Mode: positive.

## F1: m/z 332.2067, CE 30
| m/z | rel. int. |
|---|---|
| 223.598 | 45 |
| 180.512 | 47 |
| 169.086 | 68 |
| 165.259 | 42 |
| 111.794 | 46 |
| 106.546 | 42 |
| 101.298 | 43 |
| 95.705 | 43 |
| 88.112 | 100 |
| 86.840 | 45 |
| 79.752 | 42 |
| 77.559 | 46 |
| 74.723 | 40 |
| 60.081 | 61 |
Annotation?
Ion formula probably C16H30NO6+. This scan alone may not settle the call. Some main peaks are unassigned, so the spectrum may be mixed. It comes off at 5.8 min.

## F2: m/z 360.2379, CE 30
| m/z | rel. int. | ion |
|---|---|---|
| 259.973 | 32 |  |
| 236.086 | 33 |  |
| 99.044 | 49 | C5H7O2+ |
| 88.112 | 100 | C5H14N+ |
Which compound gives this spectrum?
Ion formula probably C18H34NO6+. It comes off at 5.8 min.

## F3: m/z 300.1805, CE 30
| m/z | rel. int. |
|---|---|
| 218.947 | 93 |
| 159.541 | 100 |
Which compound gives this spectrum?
Ion formula probably C15H26NO5+. This scan alone may not settle the call. Some main peaks are unassigned, so the spectrum may be mixed. It comes off at 5.8 min.

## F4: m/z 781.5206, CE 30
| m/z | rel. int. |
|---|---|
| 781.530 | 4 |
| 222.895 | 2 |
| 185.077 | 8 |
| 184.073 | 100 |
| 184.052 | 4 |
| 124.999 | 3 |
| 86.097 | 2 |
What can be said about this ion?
Ion formula probably C43H75NO9P+. It comes off at 5.8 min.

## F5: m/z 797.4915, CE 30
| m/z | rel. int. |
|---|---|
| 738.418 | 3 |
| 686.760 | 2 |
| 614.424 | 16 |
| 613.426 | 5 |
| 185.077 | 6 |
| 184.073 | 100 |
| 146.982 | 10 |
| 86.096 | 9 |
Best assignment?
Ion formula probably C44H72NNaO8P+. The selected precursor is its M+1 isotope peak. The spectrum may be mixed. It comes off at 5.8 min.

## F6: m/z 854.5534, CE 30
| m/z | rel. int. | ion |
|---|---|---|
| 307.964 | 3 |  |
| 184.073 | 100 | C5H15NO4P+ |
| 157.227 | 3 |  |
| 101.982 | 4 | C2NO4+ |
Best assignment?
Ion formula probably C46H81NO11P+. It comes off at 5.8 min.

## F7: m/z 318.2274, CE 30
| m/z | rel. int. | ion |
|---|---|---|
| 241.040 | 31 |  |
| 157.086 | 46 | C8H13O3+ |
| 115.075 | 46 | C6H11O2+ |
| 113.059 | 75 | C6H9O2+ |
| 109.065 | 39 | C7H9O+ |
| 101.060 | 51 | C5H9O2+ |
| 99.044 | 100 | C5H7O2+ |
| 97.065 | 81 | C6H9O+ |
| 73.987 | 30 | CNO3+ |
| 69.885 | 29 |  |
Identity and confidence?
Ion formula probably C16H32NO5+. The spectrum may be mixed. It comes off at 5.8 min.

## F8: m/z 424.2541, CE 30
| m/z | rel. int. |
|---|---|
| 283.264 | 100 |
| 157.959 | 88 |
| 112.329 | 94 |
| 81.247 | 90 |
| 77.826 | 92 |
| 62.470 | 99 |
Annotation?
Ion formula probably C19H38NO9+. This ion alone may not settle the call. Some main peaks are unassigned, so the spectrum may be mixed. It comes off at 5.8 min.

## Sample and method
Species: Caenorhabditis elegans
Acquired on: Thermo Orbitrap ID-X Tribrid
Genotype: wild type
Method: positive mode lipidomics, C18
Medium: NGM plates with OP50, 51 mM NaCl
Time: day 1 adult
Material: whole worms (day 1 adults)
This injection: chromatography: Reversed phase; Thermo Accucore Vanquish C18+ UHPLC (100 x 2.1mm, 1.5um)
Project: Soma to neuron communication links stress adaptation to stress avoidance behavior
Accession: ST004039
